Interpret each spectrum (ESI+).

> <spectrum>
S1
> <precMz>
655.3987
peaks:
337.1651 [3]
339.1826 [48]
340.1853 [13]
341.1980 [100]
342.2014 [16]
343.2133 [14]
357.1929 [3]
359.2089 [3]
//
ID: Best ion formula, uncertain: C40H56NaO6+. RT 4.5 min.

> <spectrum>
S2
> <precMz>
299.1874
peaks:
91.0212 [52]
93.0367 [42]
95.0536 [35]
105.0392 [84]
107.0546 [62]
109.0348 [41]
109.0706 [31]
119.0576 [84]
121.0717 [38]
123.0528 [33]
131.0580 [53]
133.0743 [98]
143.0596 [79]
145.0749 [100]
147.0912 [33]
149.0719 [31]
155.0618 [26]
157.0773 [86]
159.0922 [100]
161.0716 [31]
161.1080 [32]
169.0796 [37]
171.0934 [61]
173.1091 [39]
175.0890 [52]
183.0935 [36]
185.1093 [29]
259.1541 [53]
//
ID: By mass alone: 159.0922 C10H11N2+, 147.0912 C9H11N2+. Formula: undetermined. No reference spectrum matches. RT 4.6 min.

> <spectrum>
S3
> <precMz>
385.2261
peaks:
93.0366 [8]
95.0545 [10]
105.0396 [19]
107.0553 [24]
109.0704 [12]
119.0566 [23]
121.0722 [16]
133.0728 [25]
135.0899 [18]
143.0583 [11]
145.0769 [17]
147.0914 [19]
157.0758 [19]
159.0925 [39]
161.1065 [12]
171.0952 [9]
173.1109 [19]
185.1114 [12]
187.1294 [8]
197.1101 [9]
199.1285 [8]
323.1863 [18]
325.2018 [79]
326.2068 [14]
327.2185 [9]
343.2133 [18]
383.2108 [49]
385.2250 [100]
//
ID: By mass alone: 157.0758 C10H9N2+, 147.0914 C9H11N2+. Formula: undetermined. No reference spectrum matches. RT 4.6 min.

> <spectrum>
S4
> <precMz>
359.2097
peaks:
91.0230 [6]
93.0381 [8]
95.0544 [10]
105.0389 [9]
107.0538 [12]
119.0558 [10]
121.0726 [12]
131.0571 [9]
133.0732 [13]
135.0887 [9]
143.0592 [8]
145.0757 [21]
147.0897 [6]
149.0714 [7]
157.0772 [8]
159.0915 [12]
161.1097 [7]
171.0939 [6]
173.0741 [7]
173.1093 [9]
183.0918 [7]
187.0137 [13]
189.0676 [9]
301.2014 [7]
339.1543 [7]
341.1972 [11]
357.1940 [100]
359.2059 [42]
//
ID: By mass alone: 159.0915 C10H11N2+, 145.0757 C9H9N2+. Formula: undetermined. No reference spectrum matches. RT 4.6 min.

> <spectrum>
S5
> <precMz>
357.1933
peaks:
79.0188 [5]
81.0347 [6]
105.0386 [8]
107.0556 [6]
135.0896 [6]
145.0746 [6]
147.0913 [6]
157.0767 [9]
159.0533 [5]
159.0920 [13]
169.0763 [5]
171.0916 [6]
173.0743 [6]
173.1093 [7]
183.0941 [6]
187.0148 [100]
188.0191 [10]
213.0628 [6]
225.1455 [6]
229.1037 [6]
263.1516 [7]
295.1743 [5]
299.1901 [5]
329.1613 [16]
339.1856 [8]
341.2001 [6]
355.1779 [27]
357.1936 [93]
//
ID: Precursor loses C2H4 to 329.1613. By mass alone: 171.0916 C11H11N2+, 159.0920 C10H11N2+, 147.0913 C9H11N2+. Tentative formulas, best first: C17H30N2O4P+ (51% of fragment height). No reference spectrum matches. RT 4.6 min.

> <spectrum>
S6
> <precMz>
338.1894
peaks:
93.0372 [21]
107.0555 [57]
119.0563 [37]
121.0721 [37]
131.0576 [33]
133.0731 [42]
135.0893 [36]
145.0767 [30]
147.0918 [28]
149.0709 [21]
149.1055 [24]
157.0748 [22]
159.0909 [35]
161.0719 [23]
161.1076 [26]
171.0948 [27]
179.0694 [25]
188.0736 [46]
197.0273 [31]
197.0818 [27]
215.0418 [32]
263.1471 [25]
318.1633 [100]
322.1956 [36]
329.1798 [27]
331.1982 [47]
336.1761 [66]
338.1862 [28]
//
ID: By mass alone: 161.1076 C10H13N2+, 147.0918 C9H11N2+. Formula: undetermined. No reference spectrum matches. RT 4.6 min.

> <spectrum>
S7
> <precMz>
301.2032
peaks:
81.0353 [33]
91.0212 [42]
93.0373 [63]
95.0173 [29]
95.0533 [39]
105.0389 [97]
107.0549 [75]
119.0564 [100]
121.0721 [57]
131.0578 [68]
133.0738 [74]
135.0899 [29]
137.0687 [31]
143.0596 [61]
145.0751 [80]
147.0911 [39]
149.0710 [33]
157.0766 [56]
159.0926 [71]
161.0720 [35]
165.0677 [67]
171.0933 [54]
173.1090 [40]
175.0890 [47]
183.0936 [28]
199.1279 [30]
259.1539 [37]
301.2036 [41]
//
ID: Formula: undetermined. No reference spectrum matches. RT 4.7 min.

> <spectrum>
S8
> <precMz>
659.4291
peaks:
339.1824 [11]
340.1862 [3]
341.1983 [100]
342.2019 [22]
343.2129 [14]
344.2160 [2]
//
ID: Best ion formula, uncertain: C40H60NaO6+. Another ion of the same compound would help confirm this. RT 4.7 min.

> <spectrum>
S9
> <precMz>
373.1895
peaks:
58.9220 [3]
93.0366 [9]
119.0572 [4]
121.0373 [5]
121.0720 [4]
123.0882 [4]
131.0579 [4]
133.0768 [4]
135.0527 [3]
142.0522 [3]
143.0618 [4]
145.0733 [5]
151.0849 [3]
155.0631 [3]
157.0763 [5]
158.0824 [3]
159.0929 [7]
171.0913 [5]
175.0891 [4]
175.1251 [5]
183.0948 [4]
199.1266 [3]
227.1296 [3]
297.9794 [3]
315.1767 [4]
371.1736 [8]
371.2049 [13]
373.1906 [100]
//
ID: By mass alone: 171.0913 C11H11N2+, 157.0763 C10H9N2+. Formula: undetermined. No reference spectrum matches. RT 4.8 min.

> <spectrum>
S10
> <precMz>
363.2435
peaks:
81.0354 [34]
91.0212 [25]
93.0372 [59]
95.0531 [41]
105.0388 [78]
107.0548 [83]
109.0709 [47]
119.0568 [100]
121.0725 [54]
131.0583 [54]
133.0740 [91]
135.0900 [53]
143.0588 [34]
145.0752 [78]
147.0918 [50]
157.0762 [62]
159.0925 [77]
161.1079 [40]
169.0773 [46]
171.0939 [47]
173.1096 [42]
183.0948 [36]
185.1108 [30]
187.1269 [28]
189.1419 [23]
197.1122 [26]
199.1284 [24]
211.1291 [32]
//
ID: By mass alone: 161.1079 C10H13N2+, 157.0762 C10H9N2+, 147.0918 C9H11N2+. Formula: undetermined. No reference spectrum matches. RT 4.9 min.

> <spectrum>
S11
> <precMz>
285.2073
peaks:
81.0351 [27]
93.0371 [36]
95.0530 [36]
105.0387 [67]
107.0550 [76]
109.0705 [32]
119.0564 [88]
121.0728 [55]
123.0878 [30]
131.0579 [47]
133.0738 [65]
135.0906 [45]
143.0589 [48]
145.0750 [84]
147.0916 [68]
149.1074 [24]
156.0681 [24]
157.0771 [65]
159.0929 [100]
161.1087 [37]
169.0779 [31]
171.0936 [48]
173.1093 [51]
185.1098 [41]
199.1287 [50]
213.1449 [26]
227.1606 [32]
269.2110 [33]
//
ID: By mass alone: 149.1074 C9H13N2+, 147.0916 C9H11N2+. Formula: undetermined. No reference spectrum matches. RT 4.9 min.

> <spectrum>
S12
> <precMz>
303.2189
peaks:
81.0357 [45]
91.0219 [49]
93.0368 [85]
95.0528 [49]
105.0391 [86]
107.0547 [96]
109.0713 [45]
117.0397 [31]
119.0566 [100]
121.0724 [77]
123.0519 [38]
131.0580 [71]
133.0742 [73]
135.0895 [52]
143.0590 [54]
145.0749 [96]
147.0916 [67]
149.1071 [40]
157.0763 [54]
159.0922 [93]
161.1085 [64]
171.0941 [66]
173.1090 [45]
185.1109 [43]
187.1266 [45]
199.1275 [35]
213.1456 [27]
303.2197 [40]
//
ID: By mass alone: 159.0922 C10H11N2+, 157.0763 C10H9N2+, 149.1071 C9H13N2+, 147.0916 C9H11N2+. Formula: undetermined. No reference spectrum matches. RT 5.0 min.

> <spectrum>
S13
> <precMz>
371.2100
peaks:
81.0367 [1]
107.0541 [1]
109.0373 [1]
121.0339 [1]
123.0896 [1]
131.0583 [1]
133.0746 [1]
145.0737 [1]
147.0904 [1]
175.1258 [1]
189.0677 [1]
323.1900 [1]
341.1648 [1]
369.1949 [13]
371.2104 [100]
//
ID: Tentative formulas, best first: C18H32N2O4P+ (47% of fragment height). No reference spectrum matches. RT 5.0 min.

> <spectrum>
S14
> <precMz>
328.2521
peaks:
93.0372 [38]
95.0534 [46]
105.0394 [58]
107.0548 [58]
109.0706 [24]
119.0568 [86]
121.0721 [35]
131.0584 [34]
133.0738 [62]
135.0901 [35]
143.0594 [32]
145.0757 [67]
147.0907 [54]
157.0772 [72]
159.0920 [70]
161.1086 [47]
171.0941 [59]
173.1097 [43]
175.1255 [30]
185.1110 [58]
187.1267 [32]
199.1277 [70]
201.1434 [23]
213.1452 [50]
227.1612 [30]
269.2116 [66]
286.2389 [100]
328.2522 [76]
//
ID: Formula: undetermined. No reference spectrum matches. RT 5.0 min.

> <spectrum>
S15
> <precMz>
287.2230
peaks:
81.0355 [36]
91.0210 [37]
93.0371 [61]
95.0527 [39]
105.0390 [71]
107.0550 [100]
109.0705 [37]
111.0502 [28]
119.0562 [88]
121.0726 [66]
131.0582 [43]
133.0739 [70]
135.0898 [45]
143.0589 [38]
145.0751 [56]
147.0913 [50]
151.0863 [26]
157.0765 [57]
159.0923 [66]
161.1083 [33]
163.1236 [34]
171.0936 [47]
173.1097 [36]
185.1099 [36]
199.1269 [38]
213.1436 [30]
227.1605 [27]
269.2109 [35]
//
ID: Precursor loses H2O to 269.2109. By mass alone: 157.0765 C10H9N2+, 147.0913 C9H11N2+. Formula: undetermined. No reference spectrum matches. RT 5.0 min.

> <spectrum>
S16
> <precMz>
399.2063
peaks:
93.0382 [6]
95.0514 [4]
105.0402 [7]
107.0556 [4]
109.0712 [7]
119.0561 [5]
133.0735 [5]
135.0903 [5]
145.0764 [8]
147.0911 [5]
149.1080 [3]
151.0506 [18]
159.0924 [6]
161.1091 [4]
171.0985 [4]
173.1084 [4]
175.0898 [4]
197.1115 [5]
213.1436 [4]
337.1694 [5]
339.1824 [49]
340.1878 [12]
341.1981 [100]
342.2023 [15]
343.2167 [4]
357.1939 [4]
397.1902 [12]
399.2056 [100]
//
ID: By mass alone: 147.0911 C9H11N2+, 145.0764 C9H9N2+. Formula: undetermined. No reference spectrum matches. RT 5.0 min.

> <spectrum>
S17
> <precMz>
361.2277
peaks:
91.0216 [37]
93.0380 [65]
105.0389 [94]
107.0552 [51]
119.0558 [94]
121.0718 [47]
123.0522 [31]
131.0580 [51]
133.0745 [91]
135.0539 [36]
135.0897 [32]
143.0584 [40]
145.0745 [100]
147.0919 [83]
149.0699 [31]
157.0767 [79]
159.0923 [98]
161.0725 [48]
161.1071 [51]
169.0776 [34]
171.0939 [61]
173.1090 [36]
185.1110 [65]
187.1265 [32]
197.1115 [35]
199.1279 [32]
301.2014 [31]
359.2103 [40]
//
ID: By mass alone: 161.1071 C10H13N2+, 147.0919 C9H11N2+. Formula: undetermined. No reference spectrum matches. RT 5.1 min.

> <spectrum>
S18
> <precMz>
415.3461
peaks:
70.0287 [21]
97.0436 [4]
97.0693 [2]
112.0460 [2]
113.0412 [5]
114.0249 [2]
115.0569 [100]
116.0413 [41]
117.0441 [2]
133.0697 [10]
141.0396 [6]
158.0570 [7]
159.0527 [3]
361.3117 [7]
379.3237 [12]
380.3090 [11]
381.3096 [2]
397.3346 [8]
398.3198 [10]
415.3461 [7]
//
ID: Precursor loses NH3 to 398.3198, H2O + NH3 to 380.3090, 2 H2O to 379.3237. By mass alone: 70.0287 C3H4NO+. Formula: undetermined. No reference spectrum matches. RT 5.1 min.

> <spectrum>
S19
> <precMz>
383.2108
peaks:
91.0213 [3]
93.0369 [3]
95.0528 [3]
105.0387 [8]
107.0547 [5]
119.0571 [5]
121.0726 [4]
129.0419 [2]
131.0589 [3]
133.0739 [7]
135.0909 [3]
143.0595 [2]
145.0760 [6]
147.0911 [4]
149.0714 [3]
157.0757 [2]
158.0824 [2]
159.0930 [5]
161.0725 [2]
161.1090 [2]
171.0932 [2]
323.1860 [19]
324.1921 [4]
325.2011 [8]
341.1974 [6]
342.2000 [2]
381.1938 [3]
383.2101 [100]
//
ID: By mass alone: 157.0757 C10H9N2+, 147.0911 C9H11N2+, 145.0760 C9H9N2+. Formula: undetermined. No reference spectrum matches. RT 5.1 min.

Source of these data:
Source: Sarcophyton glaucum
MS platform: maXis
Study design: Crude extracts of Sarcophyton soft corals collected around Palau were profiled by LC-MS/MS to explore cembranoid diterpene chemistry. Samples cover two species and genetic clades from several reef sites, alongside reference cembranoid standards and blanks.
Setting: Short Drop-Off
Latitude and longitude as deposited: 7.27 N, 134.53 E
Method: C18 reverse phase, ESI positive, maXis
Strain: S. glaucum clade F
Material: soft coral crude extract
Extract: dichloromethane-methanol (1:1)
Data set: Sarcophyton coral samples from Palau
Keywords: Sarcophyton, cembrane, cembranoid, terpene, diterpene, Palau
